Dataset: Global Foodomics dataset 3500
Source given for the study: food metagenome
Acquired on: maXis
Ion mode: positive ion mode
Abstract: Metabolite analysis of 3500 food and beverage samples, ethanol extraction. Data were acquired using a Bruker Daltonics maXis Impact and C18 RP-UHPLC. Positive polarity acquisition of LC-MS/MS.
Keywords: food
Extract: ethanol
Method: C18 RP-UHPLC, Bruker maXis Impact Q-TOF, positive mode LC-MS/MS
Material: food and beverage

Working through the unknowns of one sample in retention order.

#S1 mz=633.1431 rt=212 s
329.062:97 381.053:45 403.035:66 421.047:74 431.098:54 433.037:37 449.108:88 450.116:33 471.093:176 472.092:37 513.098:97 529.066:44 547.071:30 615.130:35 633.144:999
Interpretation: Ion C27H30NaO16+, likely [M+Na]+ of C27H30O16; structure open.

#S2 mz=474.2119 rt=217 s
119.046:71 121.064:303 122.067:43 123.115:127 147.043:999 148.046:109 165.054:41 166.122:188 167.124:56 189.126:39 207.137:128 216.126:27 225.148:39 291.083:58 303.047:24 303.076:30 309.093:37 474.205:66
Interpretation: Ion C25H32NO8+, likely [M+H]+ of C25H31NO8; structure open. Confidence 0.89.
Candidates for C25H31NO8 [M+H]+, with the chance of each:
  CN(C)CCc1ccc(OC2OC(COC(=O)C=Cc3ccc(O)cc3)C(O)C(O)C2O)cc1 (in silico): 0.19
  something else: 0.81
Assigned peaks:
  121.064 C8H9O+
  123.115 C9H15+
  147.043 C9H7O2+
  165.054 C9H9O3+
  166.122 C10H16NO+
  207.137 C13H19O2+
  291.083 C15H15O6+
  474.205 C25H32NO8+ precursor

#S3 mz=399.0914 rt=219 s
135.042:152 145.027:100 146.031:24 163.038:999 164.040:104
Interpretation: Ion C17H19O11+, likely [M+H]+ of C17H18O11; structure open. Confidence 0.70.
Candidates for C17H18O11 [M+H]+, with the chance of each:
  O=C(C=Cc1ccc(O)c(O)c1)OC1C(O)C2OC(C(=O)O)(OC2CO)C1O: 0.07
  O=C(C=Cc1ccc(O)c(O)c1)OC1C(O)C2OC(C(=O)O)(OCC2O)C1O: 0.03
  something else: 0.90
Assigned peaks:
  135.042 C8H7O2+
  145.027 C9H5O2+
  163.038 C9H7O3+

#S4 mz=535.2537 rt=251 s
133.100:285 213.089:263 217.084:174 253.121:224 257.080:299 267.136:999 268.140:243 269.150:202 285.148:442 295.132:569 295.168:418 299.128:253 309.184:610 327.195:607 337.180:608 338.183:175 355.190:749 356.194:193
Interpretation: Ion formula probably C28H39O10+. Confidence 0.72.
Assigned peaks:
  133.100 C10H13+
  213.089 C14H13O2+
  217.084 C13H13O3+
  253.121 C17H17O2+
  257.080 C15H13O4+
  267.136 C18H19O2+
  269.150 C18H21O2+
  285.148 C18H21O3+
  295.132 C19H19O3+
  295.168 C20H23O2+
  299.128 C18H19O4+
  309.184 C21H25O2+
  327.195 C21H27O3+
  337.180 C22H25O3+
  355.190 C22H27O4+

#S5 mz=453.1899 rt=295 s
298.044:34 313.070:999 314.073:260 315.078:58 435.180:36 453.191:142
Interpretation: Ion C26H29O7+, likely [M+H]+ of C26H28O7; structure open. Confidence 0.89.
Assigned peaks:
  313.070 C17H13O6+
  453.191 C26H29O7+ precursor

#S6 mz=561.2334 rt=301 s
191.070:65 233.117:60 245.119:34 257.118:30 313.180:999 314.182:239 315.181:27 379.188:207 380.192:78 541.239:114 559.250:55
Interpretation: Ion formula probably C29H37O11+. Confidence 0.50.
Assigned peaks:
  191.070 C11H11O3+
  233.117 C14H17O3+
  313.180 C20H25O3+
  379.188 C24H27O4+

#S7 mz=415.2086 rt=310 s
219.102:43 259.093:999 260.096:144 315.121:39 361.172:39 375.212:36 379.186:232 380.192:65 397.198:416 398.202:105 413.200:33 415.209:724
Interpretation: Ion C22H32NaO6+, likely [M+Na]+ of C22H32O6; structure open. Likely class: Benzene and substituted derivatives. Confidence 0.89.
Assigned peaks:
  219.102 C13H15O3+
  397.198 C22H30NaO5+ (H2O lost)
  415.209 C22H32NaO6+ precursor

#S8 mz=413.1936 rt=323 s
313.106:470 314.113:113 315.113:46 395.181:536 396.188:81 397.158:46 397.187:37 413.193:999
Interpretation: Ion formula probably C22H30NaO6+. Confidence 0.58.
Assigned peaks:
  314.113 C16H19NaO5+•
  395.181 C22H28NaO5+ (H2O lost)
  396.188 C22H29NaO5+•
  397.158 C21H26NaO6+ (CH4 lost)
  413.193 C22H30NaO6+ precursor

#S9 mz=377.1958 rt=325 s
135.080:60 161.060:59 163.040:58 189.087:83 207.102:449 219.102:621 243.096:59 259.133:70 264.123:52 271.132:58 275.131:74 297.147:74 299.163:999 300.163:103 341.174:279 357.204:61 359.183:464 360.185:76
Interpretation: Ion formula probably C21H29O6+. Confidence 0.80.
Assigned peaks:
  135.080 C9H11O+
  161.060 C10H9O2+
  219.102 C13H15O3+
  271.132 C17H19O3+
  297.147 C19H21O3+ (C2H8O3 lost)
  299.163 C19H23O3+ (C2H6O3 lost)
  341.174 C21H25O4+ (2 H2O lost)
  359.183 C21H27O5+ (H2O lost)

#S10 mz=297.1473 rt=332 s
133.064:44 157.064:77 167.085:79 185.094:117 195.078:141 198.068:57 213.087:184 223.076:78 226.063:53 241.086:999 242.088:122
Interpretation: Ion C19H21O3+, likely [M+H]+ of C19H20O3; structure open. Confidence 0.90.
Assigned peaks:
  133.064 C9H9O+
  157.064 C11H9O+
  167.085 C13H11+
  185.094 C13H13O+
  195.078 C14H11O+
  223.076 C15H11O2+ (C4H10O lost)
  241.086 C15H13O3+ (C4H8 lost)

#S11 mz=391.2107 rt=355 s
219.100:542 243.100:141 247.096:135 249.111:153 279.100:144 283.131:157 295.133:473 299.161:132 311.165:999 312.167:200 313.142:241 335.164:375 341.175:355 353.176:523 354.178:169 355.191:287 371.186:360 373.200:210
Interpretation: Composition C22H31O6+; not identified further. This scan alone may not settle the call.

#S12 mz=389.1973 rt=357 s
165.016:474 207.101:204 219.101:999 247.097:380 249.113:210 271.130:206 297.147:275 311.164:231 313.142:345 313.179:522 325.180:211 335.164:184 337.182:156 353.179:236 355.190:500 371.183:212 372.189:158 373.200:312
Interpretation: Ion formula probably C22H29O6+. Confidence 0.54.
Assigned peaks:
  165.016 C8H5O4+
  207.101 C12H15O3+
  219.101 C13H15O3+
  271.130 C17H19O3+
  297.147 C19H21O3+ (C3H8O3 lost)
  311.164 C20H23O3+ (C2H6O3 lost)
  313.142 C19H21O4+ (C3H8O2 lost)
  313.179 C20H25O3+ (C2H4O3 lost)
  325.180 C21H25O3+ (CH2O2 + H2O lost)
  335.164 C22H23O3+ (3 H2O lost)
  371.183 C22H27O5+ (H2O lost)
  372.189 C22H28O5+•

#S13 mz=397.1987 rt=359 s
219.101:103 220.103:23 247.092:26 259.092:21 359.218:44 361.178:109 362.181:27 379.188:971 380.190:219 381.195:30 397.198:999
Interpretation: Ion C22H30NaO5+, likely [M+Na]+ of C22H30O5; structure open. Another ion of the same compound would help confirm this. Confidence 0.76.
Assigned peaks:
  219.101 C13H15O3+
  379.188 C22H28NaO4+ (H2O lost)
  397.198 C22H30NaO5+ precursor

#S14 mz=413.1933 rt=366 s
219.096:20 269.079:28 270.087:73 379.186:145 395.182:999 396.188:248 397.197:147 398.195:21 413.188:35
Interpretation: Ion C22H30NaO6+, likely [M+Na]+ of C22H30O6; structure open. Confidence 0.76.
Assigned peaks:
  395.182 C22H28NaO5+ (H2O lost)
  413.188 C22H30NaO6+ precursor

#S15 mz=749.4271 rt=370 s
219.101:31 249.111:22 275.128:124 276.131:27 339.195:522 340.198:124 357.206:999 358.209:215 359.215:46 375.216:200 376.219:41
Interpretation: Ion formula probably C44H61O10+. Confidence 0.79.
Assigned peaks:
  275.128 C16H19O4+
  339.195 C22H27O3+
  357.206 C22H29O4+
  375.216 C22H31O5+

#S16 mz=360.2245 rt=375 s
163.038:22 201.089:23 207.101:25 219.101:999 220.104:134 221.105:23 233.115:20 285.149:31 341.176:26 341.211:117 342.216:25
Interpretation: Unknown.

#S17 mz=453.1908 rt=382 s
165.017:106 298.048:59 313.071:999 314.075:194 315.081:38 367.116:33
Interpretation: Ion C26H29O7+, likely [M+H]+ of C26H28O7; structure open. Confidence 0.89.
Assigned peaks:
  165.017 C8H5O4+
  313.071 C17H13O6+

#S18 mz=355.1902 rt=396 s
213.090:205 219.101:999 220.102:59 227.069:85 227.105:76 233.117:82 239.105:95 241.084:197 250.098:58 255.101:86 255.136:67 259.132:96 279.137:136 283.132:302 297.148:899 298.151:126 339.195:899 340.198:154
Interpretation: Composition C22H27O4+; not identified further. This scan alone may not settle the call. Confidence 0.93.
Assigned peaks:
  213.090 C14H13O2+
  219.101 C13H15O3+
  227.069 C14H11O3+
  227.105 C15H15O2+
  233.117 C14H17O3+
  239.105 C16H15O2+
  241.084 C15H13O3+
  255.101 C16H15O3+
  255.136 C17H19O2+
  259.132 C16H19O3+ (C6H8O lost)
  279.137 C19H19O2+ (C3H8O2 lost)
  283.132 C18H19O3+ (C4H8O lost)
  297.148 C19H21O3+ (C3H6O lost)

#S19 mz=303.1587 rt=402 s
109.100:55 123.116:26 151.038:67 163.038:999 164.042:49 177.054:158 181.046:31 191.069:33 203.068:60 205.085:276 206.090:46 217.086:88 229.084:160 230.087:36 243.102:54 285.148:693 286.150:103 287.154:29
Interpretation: Tentatively C=C(C)C1CCC(C)=CC1c1c(O)cc(C)c(C(=O)O)c1O (C18H22O4, [M+H]+). Confidence 0.58.
Candidates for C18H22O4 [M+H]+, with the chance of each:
  C=C(C)C1CCC(C)=CC1c1c(O)cc(C)c(C(=O)O)c1O: 0.58
  CC(C)=CCCC1(C)C=Cc2c(cc(C)c(C(=O)O)c2O)O1: 0.06
  something else: 0.36
Assigned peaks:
  109.100 C8H13+
  151.038 C8H7O3+
  163.038 C9H7O3+
  177.054 C10H9O3+
  203.068 C12H11O3+
  205.085 C12H13O3+ (C6H10O lost)
  217.086 C13H13O3+ (C5H10O lost)
  229.084 C14H13O3+ (C4H10O lost)
  243.102 C15H15O3+ (C3H8O lost)
  285.148 C18H21O3+ (H2O lost)

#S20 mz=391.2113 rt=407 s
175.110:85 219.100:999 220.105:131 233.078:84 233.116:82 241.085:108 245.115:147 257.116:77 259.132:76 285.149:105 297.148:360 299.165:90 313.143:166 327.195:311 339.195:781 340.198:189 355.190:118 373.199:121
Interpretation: Ion C22H31O6+, likely [M+H]+ of C22H30O6; structure open. Confidence 0.74.
Assigned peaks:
  175.110 C12H15O+
  219.100 C13H15O3+
  233.078 C13H13O4+
  233.116 C14H17O3+
  245.115 C15H17O3+
  257.116 C16H17O3+
  259.132 C16H19O3+
  297.148 C19H21O3+ (C3H10O3 lost)
  299.165 C19H23O3+ (C3H8O3 lost)
  313.143 C19H21O4+ (C3H10O2 lost)
  327.195 C21H27O3+ (CH2O2 + H2O lost)
  355.190 C22H27O4+ (2 H2O lost)
  373.199 C22H29O5+ (H2O lost)

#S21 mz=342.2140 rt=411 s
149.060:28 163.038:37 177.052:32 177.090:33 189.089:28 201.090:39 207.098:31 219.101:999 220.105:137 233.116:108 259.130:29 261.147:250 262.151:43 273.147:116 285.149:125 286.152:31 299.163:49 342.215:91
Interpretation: [M+H-H2O]+ of C22H30O4; a weak lead is Cannabidiolic acid, C=C(C)C1CCC(C)=CC1c1c(O)cc(CCCCC)c(C(=O)O)c1O or something close to it. The selected precursor is its M+1 isotope peak. Confidence 0.52.

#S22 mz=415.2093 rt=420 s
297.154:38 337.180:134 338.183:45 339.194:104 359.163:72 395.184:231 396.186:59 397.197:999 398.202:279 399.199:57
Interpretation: Ion formula probably C22H32NaO6+. Confidence 0.69.
Assigned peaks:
  337.180 C22H25O3+ (H7NaO3 lost)
  397.197 C22H30NaO5+ (H2O lost)

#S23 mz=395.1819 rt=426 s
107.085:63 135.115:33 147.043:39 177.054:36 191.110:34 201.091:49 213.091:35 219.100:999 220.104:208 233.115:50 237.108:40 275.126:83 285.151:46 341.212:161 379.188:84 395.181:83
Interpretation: Ion C22H28NaO5+, likely [M+Na]+ of C22H28O5; structure open. Another ion of the same compound would help confirm this. Confidence 0.76.
Assigned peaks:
  107.085 C8H11+
  201.091 C13H13O2+
  219.100 C13H15O3+
  233.115 C14H17O3+
  275.126 C16H19O4+
  395.181 C22H28NaO5+ precursor

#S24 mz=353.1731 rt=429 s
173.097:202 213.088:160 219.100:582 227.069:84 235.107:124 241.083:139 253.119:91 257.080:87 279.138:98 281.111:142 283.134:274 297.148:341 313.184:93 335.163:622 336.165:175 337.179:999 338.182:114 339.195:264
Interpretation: Composition C20H26NaO4+; not identified further. Another ion of the same compound would help confirm this.

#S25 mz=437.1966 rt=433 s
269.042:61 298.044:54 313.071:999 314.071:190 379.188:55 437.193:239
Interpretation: Ion formula probably C26H29O6+. Confidence 0.76.
Assigned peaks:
  269.042 C15H9O5+
  313.071 C17H13O6+
  379.188 C24H27O4+ (C2H2O2 lost)
  437.193 C26H29O6+ precursor
